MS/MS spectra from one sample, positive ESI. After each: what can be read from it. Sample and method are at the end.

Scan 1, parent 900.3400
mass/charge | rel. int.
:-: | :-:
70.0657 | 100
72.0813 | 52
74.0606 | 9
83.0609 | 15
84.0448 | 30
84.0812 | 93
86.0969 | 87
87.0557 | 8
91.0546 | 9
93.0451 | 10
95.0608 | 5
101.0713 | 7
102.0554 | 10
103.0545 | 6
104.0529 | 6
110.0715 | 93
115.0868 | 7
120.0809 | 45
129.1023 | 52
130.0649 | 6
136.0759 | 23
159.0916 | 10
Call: By mass alone: 159.0916 C10H11N2+, 130.0649 C9H8N+, 120.0809 C8H10N+, 115.0868 C5H11N2O+, 110.0715 C5H8N3+, 103.0545 C8H7+, 102.0554 C4H8NO2+, 101.0713 C4H9N2O+, 95.0608 C5H7N2+, 93.0451 C5H5N2+, 91.0546 C7H7+, 87.0557 C3H7N2O+, 86.0969 C5H12N+, 84.0812 C5H10N+, 84.0448 C4H6NO+, 83.0609 C4H7N2+, 74.0606 C3H8NO+, 72.0813 C4H10N+, 70.0657 C4H8N+. Observed at 355 s.

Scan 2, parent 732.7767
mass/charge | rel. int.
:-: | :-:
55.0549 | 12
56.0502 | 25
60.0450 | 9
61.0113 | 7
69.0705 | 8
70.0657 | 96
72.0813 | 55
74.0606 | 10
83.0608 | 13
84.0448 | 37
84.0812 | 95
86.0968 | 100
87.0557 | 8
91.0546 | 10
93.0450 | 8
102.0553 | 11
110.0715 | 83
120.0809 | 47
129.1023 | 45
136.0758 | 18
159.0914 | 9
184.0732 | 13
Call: By mass alone: 159.0914 C10H11N2+, 120.0809 C8H10N+, 110.0715 C5H8N3+, 102.0553 C4H8NO2+, 93.0450 C5H5N2+, 91.0546 C7H7+, 87.0557 C3H7N2O+, 86.0968 C5H12N+, 84.0812 C5H10N+, 84.0448 C4H6NO+, 83.0608 C4H7N2+, 74.0606 C3H8NO+, 72.0813 C4H10N+, 70.0657 C4H8N+, 69.0705 C5H9+, 60.0450 C2H6NO+, 56.0502 C3H6N+, 55.0549 C4H7+. Observed at 357 s.

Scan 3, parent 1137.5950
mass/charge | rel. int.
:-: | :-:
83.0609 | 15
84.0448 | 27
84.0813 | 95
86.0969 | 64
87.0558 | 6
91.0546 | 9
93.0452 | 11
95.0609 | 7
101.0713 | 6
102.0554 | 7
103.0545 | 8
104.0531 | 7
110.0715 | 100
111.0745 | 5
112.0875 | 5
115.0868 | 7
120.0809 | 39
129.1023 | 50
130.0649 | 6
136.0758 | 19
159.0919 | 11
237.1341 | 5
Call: By mass alone: 159.0919 C10H11N2+, 130.0649 C9H8N+, 120.0809 C8H10N+, 115.0868 C5H11N2O+, 103.0545 C8H7+, 102.0554 C4H8NO2+, 101.0713 C4H9N2O+, 95.0609 C5H7N2+, 93.0452 C5H5N2+, 91.0546 C7H7+, 87.0558 C3H7N2O+, 86.0969 C5H12N+, 84.0813 C5H10N+, 84.0448 C4H6NO+, 83.0609 C4H7N2+. Observed at 357 s.

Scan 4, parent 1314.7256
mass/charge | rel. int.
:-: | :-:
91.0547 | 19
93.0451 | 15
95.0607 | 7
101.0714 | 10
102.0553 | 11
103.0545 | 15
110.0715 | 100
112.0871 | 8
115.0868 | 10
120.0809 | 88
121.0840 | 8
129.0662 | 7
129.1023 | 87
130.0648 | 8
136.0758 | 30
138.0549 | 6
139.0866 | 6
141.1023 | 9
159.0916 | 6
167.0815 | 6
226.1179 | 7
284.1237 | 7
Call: By mass alone: 159.0916 C10H11N2+, 130.0648 C9H8N+, 129.0662 C5H9N2O2+, 120.0809 C8H10N+, 115.0868 C5H11N2O+, 112.0871 C5H10N3+, 103.0545 C8H7+, 102.0553 C4H8NO2+, 101.0714 C4H9N2O+, 95.0607 C5H7N2+, 93.0451 C5H5N2+, 91.0547 C7H7+. Observed at 360 s.

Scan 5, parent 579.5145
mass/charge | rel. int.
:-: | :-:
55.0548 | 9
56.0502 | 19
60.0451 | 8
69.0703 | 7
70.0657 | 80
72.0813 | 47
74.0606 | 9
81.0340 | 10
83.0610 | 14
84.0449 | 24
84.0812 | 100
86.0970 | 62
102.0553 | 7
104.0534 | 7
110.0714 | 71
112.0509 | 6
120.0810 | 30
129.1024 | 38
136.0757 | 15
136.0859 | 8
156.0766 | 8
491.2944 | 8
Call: By mass alone: 156.0766 C6H10N3O2+, 120.0810 C8H10N+, 110.0714 C5H8N3+, 102.0553 C4H8NO2+, 86.0970 C5H12N+, 84.0812 C5H10N+, 84.0449 C4H6NO+, 83.0610 C4H7N2+, 81.0340 C5H5O+, 74.0606 C3H8NO+, 72.0813 C4H10N+, 70.0657 C4H8N+, 69.0703 C5H9+, 60.0451 C2H6NO+, 56.0502 C3H6N+, 55.0548 C4H7+. Observed at 362 s.

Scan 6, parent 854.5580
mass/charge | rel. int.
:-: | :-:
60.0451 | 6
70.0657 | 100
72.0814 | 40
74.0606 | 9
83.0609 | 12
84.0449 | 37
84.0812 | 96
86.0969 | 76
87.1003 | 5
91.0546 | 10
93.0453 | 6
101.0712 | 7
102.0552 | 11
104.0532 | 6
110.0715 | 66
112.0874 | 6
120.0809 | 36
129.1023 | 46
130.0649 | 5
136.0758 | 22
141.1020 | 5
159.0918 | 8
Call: By mass alone: 159.0918 C10H11N2+, 130.0649 C9H8N+, 120.0809 C8H10N+, 102.0552 C4H8NO2+, 101.0712 C4H9N2O+, 93.0453 C5H5N2+, 91.0546 C7H7+, 86.0969 C5H12N+, 84.0812 C5H10N+, 84.0449 C4H6NO+, 83.0609 C4H7N2+, 74.0606 C3H8NO+, 72.0814 C4H10N+, 70.0657 C4H8N+, 60.0451 C2H6NO+. Observed at 365 s.

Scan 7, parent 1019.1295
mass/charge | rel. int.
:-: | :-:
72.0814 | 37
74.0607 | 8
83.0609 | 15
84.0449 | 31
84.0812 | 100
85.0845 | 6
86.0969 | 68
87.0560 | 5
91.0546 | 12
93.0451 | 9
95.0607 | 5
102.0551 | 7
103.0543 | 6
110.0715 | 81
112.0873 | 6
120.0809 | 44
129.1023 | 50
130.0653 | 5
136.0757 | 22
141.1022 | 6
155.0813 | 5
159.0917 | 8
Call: By mass alone: 159.0917 C10H11N2+, 130.0653 C9H8N+, 120.0809 C8H10N+, 103.0543 C8H7+, 102.0551 C4H8NO2+, 95.0607 C5H7N2+, 93.0451 C5H5N2+, 91.0546 C7H7+, 87.0560 C3H7N2O+, 86.0969 C5H12N+, 84.0812 C5H10N+, 84.0449 C4H6NO+, 83.0609 C4H7N2+, 74.0607 C3H8NO+, 72.0814 C4H10N+. Observed at 365 s.

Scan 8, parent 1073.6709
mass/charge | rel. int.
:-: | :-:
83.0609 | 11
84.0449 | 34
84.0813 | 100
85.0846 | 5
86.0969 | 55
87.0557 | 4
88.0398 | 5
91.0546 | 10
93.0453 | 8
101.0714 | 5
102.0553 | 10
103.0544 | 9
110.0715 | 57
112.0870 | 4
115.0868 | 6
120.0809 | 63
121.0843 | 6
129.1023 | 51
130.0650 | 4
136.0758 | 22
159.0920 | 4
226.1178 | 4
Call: By mass alone: 120.0809 C8H10N+, 115.0868 C5H11N2O+, 103.0544 C8H7+, 102.0553 C4H8NO2+, 93.0453 C5H5N2+, 91.0546 C7H7+, 86.0969 C5H12N+, 84.0813 C5H10N+, 84.0449 C4H6NO+, 83.0609 C4H7N2+. Observed at 365 s.

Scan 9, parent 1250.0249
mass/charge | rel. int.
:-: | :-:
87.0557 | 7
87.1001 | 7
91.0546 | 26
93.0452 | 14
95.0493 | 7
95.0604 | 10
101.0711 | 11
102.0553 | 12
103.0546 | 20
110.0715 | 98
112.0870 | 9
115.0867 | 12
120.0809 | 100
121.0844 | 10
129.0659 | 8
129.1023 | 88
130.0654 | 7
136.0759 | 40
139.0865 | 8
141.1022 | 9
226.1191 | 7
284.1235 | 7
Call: By mass alone: 130.0654 C9H8N+, 129.0659 C5H9N2O2+, 120.0809 C8H10N+, 115.0867 C5H11N2O+, 112.0870 C5H10N3+, 110.0715 C5H8N3+, 103.0546 C8H7+, 102.0553 C4H8NO2+, 101.0711 C4H9N2O+, 95.0604 C5H7N2+, 93.0452 C5H5N2+, 91.0546 C7H7+, 87.0557 C3H7N2O+. Observed at 365 s.

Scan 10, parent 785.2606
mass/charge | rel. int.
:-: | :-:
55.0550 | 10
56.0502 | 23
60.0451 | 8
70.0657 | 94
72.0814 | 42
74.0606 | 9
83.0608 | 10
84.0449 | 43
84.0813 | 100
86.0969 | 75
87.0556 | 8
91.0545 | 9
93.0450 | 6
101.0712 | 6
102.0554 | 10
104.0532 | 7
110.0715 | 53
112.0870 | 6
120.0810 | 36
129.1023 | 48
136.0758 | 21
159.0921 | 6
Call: By mass alone: 159.0921 C10H11N2+, 120.0810 C8H10N+, 112.0870 C5H10N3+, 102.0554 C4H8NO2+, 101.0712 C4H9N2O+, 93.0450 C5H5N2+, 91.0545 C7H7+, 87.0556 C3H7N2O+, 86.0969 C5H12N+, 84.0813 C5H10N+, 84.0449 C4H6NO+, 83.0608 C4H7N2+, 74.0606 C3H8NO+, 72.0814 C4H10N+, 70.0657 C4H8N+, 60.0451 C2H6NO+, 56.0502 C3H6N+, 55.0550 C4H7+. Observed at 365 s.

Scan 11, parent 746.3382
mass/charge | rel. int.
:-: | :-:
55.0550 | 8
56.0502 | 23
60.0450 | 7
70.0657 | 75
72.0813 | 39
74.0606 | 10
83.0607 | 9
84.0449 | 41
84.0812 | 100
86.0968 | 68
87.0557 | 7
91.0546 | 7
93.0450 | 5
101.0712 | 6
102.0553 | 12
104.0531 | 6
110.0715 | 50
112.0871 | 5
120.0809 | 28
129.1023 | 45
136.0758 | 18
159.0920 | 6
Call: By mass alone: 159.0920 C10H11N2+, 120.0809 C8H10N+, 112.0871 C5H10N3+, 102.0553 C4H8NO2+, 101.0712 C4H9N2O+, 93.0450 C5H5N2+, 91.0546 C7H7+, 87.0557 C3H7N2O+, 86.0968 C5H12N+, 84.0812 C5H10N+, 84.0449 C4H6NO+, 83.0607 C4H7N2+, 74.0606 C3H8NO+, 72.0813 C4H10N+, 70.0657 C4H8N+, 60.0450 C2H6NO+, 56.0502 C3H6N+, 55.0550 C4H7+. Observed at 365 s.

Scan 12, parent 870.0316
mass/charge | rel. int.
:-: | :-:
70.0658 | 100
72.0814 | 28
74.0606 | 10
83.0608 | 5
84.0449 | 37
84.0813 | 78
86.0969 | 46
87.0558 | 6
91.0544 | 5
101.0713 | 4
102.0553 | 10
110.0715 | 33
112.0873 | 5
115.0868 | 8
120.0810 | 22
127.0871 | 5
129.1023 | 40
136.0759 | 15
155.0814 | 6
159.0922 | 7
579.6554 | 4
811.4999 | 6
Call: By mass alone: 159.0922 C10H11N2+, 120.0810 C8H10N+, 115.0868 C5H11N2O+, 110.0715 C5H8N3+, 102.0553 C4H8NO2+, 91.0544 C7H7+, 87.0558 C3H7N2O+, 86.0969 C5H12N+, 84.0813 C5H10N+, 84.0449 C4H6NO+, 83.0608 C4H7N2+, 74.0606 C3H8NO+, 72.0814 C4H10N+, 70.0658 C4H8N+. Observed at 371 s.

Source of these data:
Sample origin: Golden Syrian hamster
Mass spectrometer: Q Exactive Plus
Method: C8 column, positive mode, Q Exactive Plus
Treatment: antibiotics
Material: spleen
Health: infected with Leishmania donovani
Title: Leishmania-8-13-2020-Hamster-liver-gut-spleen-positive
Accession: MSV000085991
